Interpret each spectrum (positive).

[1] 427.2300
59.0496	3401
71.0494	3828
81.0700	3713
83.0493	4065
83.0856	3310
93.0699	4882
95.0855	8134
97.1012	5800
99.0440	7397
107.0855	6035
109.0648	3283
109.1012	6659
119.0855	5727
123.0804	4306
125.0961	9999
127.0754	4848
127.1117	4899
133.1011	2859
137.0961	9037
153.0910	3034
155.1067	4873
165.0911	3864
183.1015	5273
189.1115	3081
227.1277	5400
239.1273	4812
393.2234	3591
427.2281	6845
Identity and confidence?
Best ion formula, uncertain: C20H36NaO8+. Another ion of the same compound would help confirm this. Estimated probability 0.73. RT = 188 s.
Assigned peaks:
- 59.0496 = C3H7O+
- 71.0494 = C4H7O+
- 81.0700 = C6H9+
- 83.0493 = C5H7O+
- 83.0856 = C6H11+
- 93.0699 = C7H9+
- 95.0855 = C7H11+
- 97.1012 = C7H13+
- 99.0440 = C5H7O2+
- 107.0855 = C8H11+
- 109.0648 = C7H9O+
- 109.1012 = C8H13+
- 119.0855 = C9H11+
- 127.0754 = C7H11O2+
- 127.1117 = C8H15O+
- 133.1011 = C10H13+
- 137.0961 = C9H13O+
- 153.0910 = C9H13O2+
- 155.1067 = C9H15O2+
- 165.0911 = C10H13O2+
- 183.1015 = C10H15O3+
- 189.1115 = C9H17O4+
- 227.1277 = C12H19O4+
- 239.1273 = C13H19O4+ (loss of C7H17NaO4)
- 427.2281 = C20H36NaO8+ (precursor)

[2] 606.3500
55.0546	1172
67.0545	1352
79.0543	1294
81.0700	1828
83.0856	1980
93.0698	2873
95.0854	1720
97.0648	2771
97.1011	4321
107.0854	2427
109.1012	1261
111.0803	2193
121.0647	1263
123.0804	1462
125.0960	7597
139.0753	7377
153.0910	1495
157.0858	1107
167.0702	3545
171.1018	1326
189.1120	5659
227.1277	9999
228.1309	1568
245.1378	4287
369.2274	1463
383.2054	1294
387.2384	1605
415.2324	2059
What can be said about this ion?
Best ion formula, uncertain: C29H52NO12+. RT = 195 s.
Assigned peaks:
- 55.0546 = C4H7+
- 67.0545 = C5H7+
- 79.0543 = C6H7+
- 81.0700 = C6H9+
- 83.0856 = C6H11+
- 93.0698 = C7H9+
- 95.0854 = C7H11+
- 97.0648 = C6H9O+
- 97.1011 = C7H13+
- 107.0854 = C8H11+
- 109.1012 = C8H13+
- 111.0803 = C7H11O+
- 121.0647 = C8H9O+
- 139.0753 = C8H11O2+
- 153.0910 = C9H13O2+
- 157.0858 = C8H13O3+
- 167.0702 = C9H11O3+
- 171.1018 = C9H15O3+
- 189.1120 = C9H17O4+
- 227.1277 = C12H19O4+
- 245.1378 = C12H21O5+
- 369.2274 = C20H33O6+
- 383.2054 = C20H31O7+
- 387.2384 = C20H35O7+
- 415.2324 = C21H35O8+ (loss of C8H17NO4)

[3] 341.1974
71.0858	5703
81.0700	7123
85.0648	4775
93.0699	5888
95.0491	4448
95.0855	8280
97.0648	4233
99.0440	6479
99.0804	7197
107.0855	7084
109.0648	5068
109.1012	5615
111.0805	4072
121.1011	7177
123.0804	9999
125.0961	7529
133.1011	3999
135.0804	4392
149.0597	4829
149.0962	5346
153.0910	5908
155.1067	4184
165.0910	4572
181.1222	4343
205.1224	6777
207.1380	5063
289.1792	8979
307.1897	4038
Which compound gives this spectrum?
Ion formula C18H29O6+; adduct and structure open. This scan alone may not settle the call. Estimated probability 0.92. RT = 198 s.
Assigned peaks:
- 71.0858 = C5H11+
- 81.0700 = C6H9+
- 85.0648 = C5H9O+
- 93.0699 = C7H9+
- 95.0491 = C6H7O+
- 95.0855 = C7H11+
- 97.0648 = C6H9O+
- 99.0440 = C5H7O2+
- 99.0804 = C6H11O+
- 107.0855 = C8H11+
- 109.0648 = C7H9O+
- 109.1012 = C8H13+
- 111.0805 = C7H11O+
- 133.1011 = C10H13+
- 149.0597 = C9H9O2+ (loss of C9H20O4)
- 149.0962 = C10H13O+ (loss of C8H16O5)
- 153.0910 = C9H13O2+ (loss of C9H16O4)
- 155.1067 = C9H15O2+ (loss of C9H14O4)
- 165.0910 = C10H13O2+ (loss of C8H16O4)
- 181.1222 = C11H17O2+ (loss of C7H12O4)
- 205.1224 = C13H17O2+ (loss of C5H12O4)
- 207.1380 = C13H19O2+ (loss of C5H10O4)

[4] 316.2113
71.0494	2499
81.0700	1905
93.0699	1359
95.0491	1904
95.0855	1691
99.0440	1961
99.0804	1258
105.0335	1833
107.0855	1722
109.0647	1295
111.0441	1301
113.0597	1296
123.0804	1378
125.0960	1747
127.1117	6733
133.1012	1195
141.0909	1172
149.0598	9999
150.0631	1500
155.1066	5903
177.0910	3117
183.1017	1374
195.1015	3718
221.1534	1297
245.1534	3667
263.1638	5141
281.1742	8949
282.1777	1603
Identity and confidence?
Likely formula C16H26O5 ([M+NH4]+, ion C16H30NO5+). Estimated probability 0.77. RT = 164 s.
Assigned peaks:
- 71.0494 = C4H7O+
- 81.0700 = C6H9+
- 93.0699 = C7H9+
- 95.0491 = C6H7O+
- 95.0855 = C7H11+
- 99.0440 = C5H7O2+
- 99.0804 = C6H11O+
- 105.0335 = C7H5O+
- 107.0855 = C8H11+
- 109.0647 = C7H9O+
- 111.0441 = C6H7O2+
- 113.0597 = C6H9O2+
- 127.1117 = C8H15O+ (loss of C8H15NO4)
- 133.1012 = C10H13+ (loss of C6H17NO5)
- 141.0909 = C8H13O2+ (loss of C8H17NO3)
- 149.0598 = C9H9O2+ (loss of C7H21NO3)
- 155.1066 = C9H15O2+ (loss of C7H15NO3)
- 183.1017 = C10H15O3+ (loss of C6H15NO2)
- 221.1534 = C14H21O2+ (loss of C2H9NO3)
- 245.1534 = C16H21O2+ (loss of H9NO3)
- 263.1638 = C16H23O3+ (loss of 2 H2O + NH3)
- 281.1742 = C16H25O4+ (loss of H2O + NH3)

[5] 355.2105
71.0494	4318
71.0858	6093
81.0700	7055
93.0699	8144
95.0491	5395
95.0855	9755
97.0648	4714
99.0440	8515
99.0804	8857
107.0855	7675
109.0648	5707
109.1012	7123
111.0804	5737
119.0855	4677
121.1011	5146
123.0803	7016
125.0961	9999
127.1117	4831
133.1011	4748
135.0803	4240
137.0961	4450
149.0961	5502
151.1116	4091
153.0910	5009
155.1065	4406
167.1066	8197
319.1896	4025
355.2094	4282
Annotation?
Likely formula C19H30O6 ([M+H]+, ion C19H31O6+). Estimated probability 0.77. RT = 194 s.
Assigned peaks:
- 71.0494 = C4H7O+
- 71.0858 = C5H11+
- 81.0700 = C6H9+
- 93.0699 = C7H9+
- 95.0491 = C6H7O+
- 95.0855 = C7H11+
- 97.0648 = C6H9O+
- 99.0440 = C5H7O2+
- 99.0804 = C6H11O+
- 107.0855 = C8H11+
- 109.0648 = C7H9O+
- 109.1012 = C8H13+
- 111.0804 = C7H11O+
- 119.0855 = C9H11+
- 127.1117 = C8H15O+
- 133.1011 = C10H13+
- 137.0961 = C9H13O+
- 149.0961 = C10H13O+
- 151.1116 = C10H15O+
- 153.0910 = C9H13O2+
- 155.1065 = C9H15O2+
- 167.1066 = C10H15O2+ (loss of C9H16O4)
- 319.1896 = C19H27O4+ (loss of 2 H2O)
- 355.2094 = C19H31O6+ (precursor)

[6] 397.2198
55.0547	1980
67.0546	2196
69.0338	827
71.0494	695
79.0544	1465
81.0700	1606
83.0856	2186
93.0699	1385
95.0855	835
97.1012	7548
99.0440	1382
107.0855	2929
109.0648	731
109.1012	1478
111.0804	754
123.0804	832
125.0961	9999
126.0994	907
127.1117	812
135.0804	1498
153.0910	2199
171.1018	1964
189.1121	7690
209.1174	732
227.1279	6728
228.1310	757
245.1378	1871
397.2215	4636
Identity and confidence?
Low-mass fragments fit 109.1012 C8H13+, 107.0855 C8H11+, 97.1012 C7H13+, 95.0855 C7H11+, 93.0699 C7H9+, 83.0856 C6H11+, 81.0700 C6H9+, 79.0544 C6H7+, 67.0546 C5H7+, 55.0547 C4H7+. Formula candidates: C21H33O7+ 0.25. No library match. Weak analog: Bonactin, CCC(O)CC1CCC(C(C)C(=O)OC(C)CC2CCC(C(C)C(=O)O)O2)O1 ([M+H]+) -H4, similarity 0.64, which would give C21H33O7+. RT = 179 s

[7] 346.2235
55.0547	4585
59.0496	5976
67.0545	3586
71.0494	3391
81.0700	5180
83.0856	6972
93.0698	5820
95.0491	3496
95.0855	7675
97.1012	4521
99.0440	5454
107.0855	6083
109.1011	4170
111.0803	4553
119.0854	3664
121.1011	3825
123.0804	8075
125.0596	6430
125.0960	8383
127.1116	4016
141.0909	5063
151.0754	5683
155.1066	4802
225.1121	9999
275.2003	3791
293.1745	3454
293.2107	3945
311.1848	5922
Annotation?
Best ion formula, uncertain: C17H32NO6+. This scan alone may not settle the call. Estimated probability 0.65. RT = 158 s.
Assigned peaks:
- 55.0547 = C4H7+
- 59.0496 = C3H7O+
- 67.0545 = C5H7+
- 71.0494 = C4H7O+
- 81.0700 = C6H9+
- 83.0856 = C6H11+
- 93.0698 = C7H9+
- 95.0491 = C6H7O+
- 95.0855 = C7H11+
- 97.1012 = C7H13+
- 99.0440 = C5H7O2+
- 107.0855 = C8H11+
- 109.1011 = C8H13+
- 111.0803 = C7H11O+
- 119.0854 = C9H11+
- 125.0596 = C7H9O2+
- 127.1116 = C8H15O+
- 141.0909 = C8H13O2+
- 151.0754 = C9H11O2+ (loss of C8H21NO4)
- 155.1066 = C9H15O2+ (loss of C8H17NO4)
- 293.1745 = C17H25O4+ (loss of 2 H2O + NH3)
- 311.1848 = C17H27O5+ (loss of H2O + NH3)

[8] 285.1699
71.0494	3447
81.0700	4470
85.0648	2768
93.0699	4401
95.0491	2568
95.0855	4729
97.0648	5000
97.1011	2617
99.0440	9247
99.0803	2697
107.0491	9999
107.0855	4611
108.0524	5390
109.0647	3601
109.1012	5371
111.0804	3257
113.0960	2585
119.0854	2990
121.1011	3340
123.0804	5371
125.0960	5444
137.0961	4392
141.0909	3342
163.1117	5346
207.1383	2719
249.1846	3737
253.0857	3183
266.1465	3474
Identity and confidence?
Likely formula C15H24O5 ([M+H]+, ion C15H25O5+). Estimated probability 0.85. RT = 153 s.
Assigned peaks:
- 71.0494 = C4H7O+
- 81.0700 = C6H9+
- 85.0648 = C5H9O+
- 93.0699 = C7H9+ (loss of C8H16O5)
- 95.0491 = C6H7O+ (loss of C9H18O4)
- 95.0855 = C7H11+ (loss of C8H14O5)
- 97.0648 = C6H9O+ (loss of C9H16O4)
- 97.1011 = C7H13+ (loss of C8H12O5)
- 99.0440 = C5H7O2+ (loss of C10H18O3)
- 99.0803 = C6H11O+ (loss of C9H14O4)
- 107.0491 = C7H7O+ (loss of C8H18O4)
- 107.0855 = C8H11+ (loss of C7H14O5)
- 109.0647 = C7H9O+ (loss of C8H16O4)
- 109.1012 = C8H13+ (loss of C7H12O5)
- 111.0804 = C7H11O+ (loss of C8H14O4)
- 113.0960 = C7H13O+ (loss of C8H12O4)
- 119.0854 = C9H11+ (loss of C6H14O5)
- 137.0961 = C9H13O+ (loss of C6H12O4)
- 141.0909 = C8H13O2+ (loss of C7H12O3)
- 163.1117 = C11H15O+ (loss of C4H10O4)
- 207.1383 = C13H19O2+ (loss of C2H6O3)
Ranked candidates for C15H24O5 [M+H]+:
- Dihydroartemisinin, CC1CCC2C(C)C(O)OC3OC4(C)CCC1C32OO4: 44%
- CC1CCC2C(C)C(O)OC3OCC4(C)CC1C32OO4: 8%
- C=CC1OC2(C)CCC3OC(C)OCC3OC2CC1O: 7%
- something else: 41%

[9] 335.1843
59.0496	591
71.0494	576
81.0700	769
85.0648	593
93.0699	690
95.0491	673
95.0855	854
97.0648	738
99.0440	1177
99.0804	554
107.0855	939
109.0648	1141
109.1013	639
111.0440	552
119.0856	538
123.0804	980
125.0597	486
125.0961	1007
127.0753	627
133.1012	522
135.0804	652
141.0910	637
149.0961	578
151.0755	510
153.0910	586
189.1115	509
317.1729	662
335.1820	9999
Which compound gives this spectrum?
Ion formula C17H28NaO5+; adduct and structure open. This scan alone may not settle the call. Estimated probability 0.95. RT = 152 s.
Assigned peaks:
- 59.0496 = C3H7O+
- 71.0494 = C4H7O+
- 81.0700 = C6H9+
- 85.0648 = C5H9O+
- 93.0699 = C7H9+
- 95.0491 = C6H7O+
- 95.0855 = C7H11+
- 97.0648 = C6H9O+
- 99.0440 = C5H7O2+
- 99.0804 = C6H11O+
- 107.0855 = C8H11+
- 109.0648 = C7H9O+
- 109.1013 = C8H13+
- 111.0440 = C6H7O2+
- 119.0856 = C9H11+
- 125.0597 = C7H9O2+
- 127.0753 = C7H11O2+
- 133.1012 = C10H13+
- 141.0910 = C8H13O2+ (loss of C9H15NaO3)
- 149.0961 = C10H13O+ (loss of C7H15NaO4)
- 151.0755 = C9H11O2+ (loss of C8H17NaO3)
- 153.0910 = C9H13O2+ (loss of C8H15NaO3)
- 189.1115 = C9H17O4+ (loss of C8H11NaO)
- 317.1729 = C17H26NaO4+ (loss of H2O)
- 335.1820 = C17H28NaO5+ (precursor)

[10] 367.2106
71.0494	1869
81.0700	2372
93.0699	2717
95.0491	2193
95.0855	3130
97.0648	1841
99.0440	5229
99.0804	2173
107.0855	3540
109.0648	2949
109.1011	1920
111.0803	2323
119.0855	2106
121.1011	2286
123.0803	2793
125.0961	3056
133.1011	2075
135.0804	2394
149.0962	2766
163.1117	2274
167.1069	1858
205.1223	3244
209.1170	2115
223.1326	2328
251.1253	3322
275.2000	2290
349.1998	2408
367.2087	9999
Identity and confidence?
Likely formula C20H30O6 ([M+H]+, ion C20H31O6+). This scan alone may not settle the call. Estimated probability 0.77. RT = 182 s.
Assigned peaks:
- 71.0494 = C4H7O+
- 81.0700 = C6H9+
- 93.0699 = C7H9+
- 95.0491 = C6H7O+
- 95.0855 = C7H11+
- 97.0648 = C6H9O+
- 99.0440 = C5H7O2+
- 99.0804 = C6H11O+
- 107.0855 = C8H11+
- 109.0648 = C7H9O+
- 109.1011 = C8H13+
- 111.0803 = C7H11O+
- 119.0855 = C9H11+
- 133.1011 = C10H13+
- 149.0962 = C10H13O+
- 163.1117 = C11H15O+
- 167.1069 = C10H15O2+
- 205.1223 = C13H17O2+ (loss of C7H14O4)
- 209.1170 = C12H17O3+ (loss of C8H14O3)
- 223.1326 = C13H19O3+ (loss of C7H12O3)
- 275.2000 = C18H27O2+ (loss of C2H4O4)
- 349.1998 = C20H29O5+ (loss of H2O)
- 367.2087 = C20H31O6+ (precursor)

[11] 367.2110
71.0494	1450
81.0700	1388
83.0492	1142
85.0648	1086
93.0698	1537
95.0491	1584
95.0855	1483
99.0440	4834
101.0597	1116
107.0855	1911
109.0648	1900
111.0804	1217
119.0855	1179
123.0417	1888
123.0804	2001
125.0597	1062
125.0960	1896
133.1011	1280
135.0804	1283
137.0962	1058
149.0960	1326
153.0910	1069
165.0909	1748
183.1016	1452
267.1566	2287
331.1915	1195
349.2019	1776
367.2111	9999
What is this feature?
Best ion formula, uncertain: C20H31O6+. Estimated probability 0.67. RT = 162 s.
Assigned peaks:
- 71.0494 = C4H7O+
- 81.0700 = C6H9+
- 83.0492 = C5H7O+
- 85.0648 = C5H9O+
- 93.0698 = C7H9+
- 95.0491 = C6H7O+
- 95.0855 = C7H11+
- 99.0440 = C5H7O2+
- 101.0597 = C5H9O2+
- 107.0855 = C8H11+
- 109.0648 = C7H9O+
- 111.0804 = C7H11O+
- 119.0855 = C9H11+
- 125.0597 = C7H9O2+
- 133.1011 = C10H13+
- 137.0962 = C9H13O+
- 149.0960 = C10H13O+
- 153.0910 = C9H13O2+
- 165.0909 = C10H13O2+
- 183.1016 = C10H15O3+ (loss of C10H16O3)
- 331.1915 = C20H27O4+ (loss of 2 H2O)
- 349.2019 = C20H29O5+ (loss of H2O)
- 367.2111 = C20H31O6+ (precursor)

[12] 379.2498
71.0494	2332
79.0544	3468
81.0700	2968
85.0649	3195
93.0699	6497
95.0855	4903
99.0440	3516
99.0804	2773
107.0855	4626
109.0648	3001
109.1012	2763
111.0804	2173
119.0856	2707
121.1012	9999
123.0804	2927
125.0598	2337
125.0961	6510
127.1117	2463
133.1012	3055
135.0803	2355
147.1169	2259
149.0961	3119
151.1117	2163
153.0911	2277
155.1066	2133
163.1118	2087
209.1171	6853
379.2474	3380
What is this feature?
Likely formula C22H34O5 ([M+H]+, ion C22H35O5+). Estimated probability 0.83. RT = 197 s.
Assigned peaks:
- 71.0494 = C4H7O+
- 79.0544 = C6H7+
- 81.0700 = C6H9+
- 85.0649 = C5H9O+
- 93.0699 = C7H9+
- 95.0855 = C7H11+
- 99.0440 = C5H7O2+
- 99.0804 = C6H11O+
- 107.0855 = C8H11+
- 109.0648 = C7H9O+
- 109.1012 = C8H13+
- 111.0804 = C7H11O+
- 119.0856 = C9H11+
- 125.0598 = C7H9O2+
- 127.1117 = C8H15O+
- 133.1012 = C10H13+
- 147.1169 = C11H15+
- 149.0961 = C10H13O+
- 151.1117 = C10H15O+
- 153.0911 = C9H13O2+
- 155.1066 = C9H15O2+
- 163.1118 = C11H15O+
- 209.1171 = C12H17O3+ (loss of C10H18O2)
- 379.2474 = C22H35O5+ (precursor)

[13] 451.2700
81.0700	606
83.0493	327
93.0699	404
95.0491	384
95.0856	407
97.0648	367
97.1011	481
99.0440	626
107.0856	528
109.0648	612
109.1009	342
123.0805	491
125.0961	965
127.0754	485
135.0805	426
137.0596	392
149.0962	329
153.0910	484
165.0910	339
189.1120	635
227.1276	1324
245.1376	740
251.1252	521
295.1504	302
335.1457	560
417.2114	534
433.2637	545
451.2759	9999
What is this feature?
Low-mass fragments fit 109.1009 C8H13+, 107.0856 C8H11+, 97.1011 C7H13+, 95.0856 C7H11+, 93.0699 C7H9+, 81.0700 C6H9+. Formula candidates: C25H39O7+ 0.26. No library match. RT = 157 s

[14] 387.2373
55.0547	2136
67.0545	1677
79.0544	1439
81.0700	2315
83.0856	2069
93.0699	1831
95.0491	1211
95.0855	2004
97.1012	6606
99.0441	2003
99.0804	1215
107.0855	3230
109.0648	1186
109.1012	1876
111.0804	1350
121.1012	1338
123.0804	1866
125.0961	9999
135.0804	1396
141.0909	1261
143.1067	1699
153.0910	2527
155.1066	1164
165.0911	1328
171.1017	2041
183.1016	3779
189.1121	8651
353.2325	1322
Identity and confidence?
Best ion formula, uncertain: C20H35O7+. Estimated probability 0.56. RT = 187 s.
Assigned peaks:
- 55.0547 = C4H7+
- 67.0545 = C5H7+
- 79.0544 = C6H7+
- 81.0700 = C6H9+
- 83.0856 = C6H11+
- 93.0699 = C7H9+
- 95.0491 = C6H7O+
- 95.0855 = C7H11+
- 97.1012 = C7H13+
- 99.0441 = C5H7O2+
- 99.0804 = C6H11O+
- 107.0855 = C8H11+
- 109.0648 = C7H9O+
- 109.1012 = C8H13+
- 111.0804 = C7H11O+
- 141.0909 = C8H13O2+
- 143.1067 = C8H15O2+
- 153.0910 = C9H13O2+
- 155.1066 = C9H15O2+
- 165.0911 = C10H13O2+
- 171.1017 = C9H15O3+
- 183.1016 = C10H15O3+
- 189.1121 = C9H17O4+ (loss of C11H18O3)

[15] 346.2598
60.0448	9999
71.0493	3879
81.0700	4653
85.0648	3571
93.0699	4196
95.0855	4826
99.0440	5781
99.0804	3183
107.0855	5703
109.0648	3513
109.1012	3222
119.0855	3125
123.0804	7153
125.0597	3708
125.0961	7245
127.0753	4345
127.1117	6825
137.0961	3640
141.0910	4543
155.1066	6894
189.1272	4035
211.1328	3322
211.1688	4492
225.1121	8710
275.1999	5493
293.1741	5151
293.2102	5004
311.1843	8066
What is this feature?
Best ion formula, uncertain: C18H36NO5+. This scan alone may not settle the call. Estimated probability 0.76. RT = 150 s.
Assigned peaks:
- 71.0493 = C4H7O+
- 81.0700 = C6H9+
- 85.0648 = C5H9O+
- 93.0699 = C7H9+
- 95.0855 = C7H11+
- 99.0440 = C5H7O2+
- 99.0804 = C6H11O+
- 107.0855 = C8H11+
- 109.0648 = C7H9O+
- 109.1012 = C8H13+
- 119.0855 = C9H11+
- 125.0597 = C7H9O2+
- 127.0753 = C7H11O2+
- 127.1117 = C8H15O+
- 137.0961 = C9H13O+
- 141.0910 = C8H13O2+
- 155.1066 = C9H15O2+ (loss of C9H21NO3)
- 189.1272 = C13H17O+ (loss of C5H19NO4)
- 211.1688 = C13H23O2+ (loss of C5H13NO3)
- 275.1999 = C18H27O2+ (loss of H9NO3)
- 293.2102 = C18H29O3+ (loss of 2 H2O + NH3)

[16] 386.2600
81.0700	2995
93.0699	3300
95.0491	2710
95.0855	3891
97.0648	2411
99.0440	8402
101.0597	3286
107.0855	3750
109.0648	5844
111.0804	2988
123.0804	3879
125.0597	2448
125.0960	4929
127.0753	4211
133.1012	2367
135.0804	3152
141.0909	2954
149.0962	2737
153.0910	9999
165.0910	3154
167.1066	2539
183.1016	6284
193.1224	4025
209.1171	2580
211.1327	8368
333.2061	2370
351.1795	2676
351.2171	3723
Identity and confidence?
Low-mass fragments fit 133.1012 C10H13+, 107.0855 C8H11+, 95.0855 C7H11+, 93.0699 C7H9+, 81.0700 C6H9+. No confident formula. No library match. RT = 155 s

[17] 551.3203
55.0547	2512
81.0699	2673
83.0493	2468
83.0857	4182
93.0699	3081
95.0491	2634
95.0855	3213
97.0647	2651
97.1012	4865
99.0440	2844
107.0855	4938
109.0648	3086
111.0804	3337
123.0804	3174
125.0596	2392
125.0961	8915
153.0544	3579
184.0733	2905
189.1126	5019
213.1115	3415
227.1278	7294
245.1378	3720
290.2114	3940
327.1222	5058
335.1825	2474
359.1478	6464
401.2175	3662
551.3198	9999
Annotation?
Low-mass fragments fit 107.0855 C8H11+, 97.1012 C7H13+, 95.0855 C7H11+, 93.0699 C7H9+, 83.0857 C6H11+, 81.0699 C6H9+, 55.0547 C4H7+. No confident formula. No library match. RT = 184 s

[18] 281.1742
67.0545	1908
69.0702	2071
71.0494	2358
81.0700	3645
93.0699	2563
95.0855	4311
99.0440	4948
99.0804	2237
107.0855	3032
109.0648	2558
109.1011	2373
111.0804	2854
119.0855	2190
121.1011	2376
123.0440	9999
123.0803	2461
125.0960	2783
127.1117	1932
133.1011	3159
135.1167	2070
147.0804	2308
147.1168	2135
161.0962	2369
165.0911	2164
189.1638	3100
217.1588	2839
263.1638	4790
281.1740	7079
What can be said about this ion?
Ion formula C16H25O4+; adduct and structure open. This scan alone may not settle the call. Estimated probability 0.95. RT = 189 s.
Assigned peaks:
- 67.0545 = C5H7+
- 69.0702 = C5H9+
- 71.0494 = C4H7O+
- 81.0700 = C6H9+
- 93.0699 = C7H9+ (loss of C9H16O4)
- 95.0855 = C7H11+ (loss of C9H14O4)
- 99.0440 = C5H7O2+ (loss of C11H18O2)
- 99.0804 = C6H11O+ (loss of C10H14O3)
- 107.0855 = C8H11+ (loss of C8H14O4)
- 109.0648 = C7H9O+ (loss of C9H16O3)
- 109.1011 = C8H13+ (loss of C8H12O4)
- 111.0804 = C7H11O+ (loss of C9H14O3)
- 119.0855 = C9H11+ (loss of C7H14O4)
- 123.0440 = C7H7O2+ (loss of C9H18O2)
- 127.1117 = C8H15O+ (loss of C8H10O3)
- 133.1011 = C10H13+ (loss of C6H12O4)
- 135.1167 = C10H15+ (loss of C6H10O4)
- 147.0804 = C10H11O+ (loss of C6H14O3)
- 147.1168 = C11H15+ (loss of C5H10O4)
- 161.0962 = C11H13O+ (loss of C5H12O3)
- 165.0911 = C10H13O2+ (loss of C6H12O2)
- 189.1638 = C14H21+ (loss of C2H4O4)
- 217.1588 = C15H21O+ (loss of CH2O2 + H2O)
- 263.1638 = C16H23O3+ (loss of H2O)
- 281.1740 = C16H25O4+ (precursor)

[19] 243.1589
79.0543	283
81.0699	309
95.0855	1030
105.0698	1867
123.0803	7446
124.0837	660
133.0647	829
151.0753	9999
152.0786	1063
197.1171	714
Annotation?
Likely formula C13H22O4 ([M+H]+, ion C13H23O4+). Some main peaks are unassigned, so the spectrum may be mixed. RT = 175 s

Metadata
Organism or sample type: Homo sapiens
MS platform: Q Exactive
Time: day 5
Material: oral cavity swab
Extract: ethanol-water (9:1)
Method: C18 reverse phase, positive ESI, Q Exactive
Tags: SEED, untargeted metabolomics, fecal
